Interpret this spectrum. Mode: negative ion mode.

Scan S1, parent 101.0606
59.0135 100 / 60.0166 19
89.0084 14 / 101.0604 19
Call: Best ion formula, uncertain: C5H9O2-. Confidence 0.63. It comes off at 1298 s. Energy setting: 35.
Assigned peaks: 59.0135 = C2H3O2- (loss of C3H6); 101.0604 = C5H9O2- (precursor)

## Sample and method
Organism: Vibrio cholerae
Instrument: Thermo Fusion Orbitrap
Sample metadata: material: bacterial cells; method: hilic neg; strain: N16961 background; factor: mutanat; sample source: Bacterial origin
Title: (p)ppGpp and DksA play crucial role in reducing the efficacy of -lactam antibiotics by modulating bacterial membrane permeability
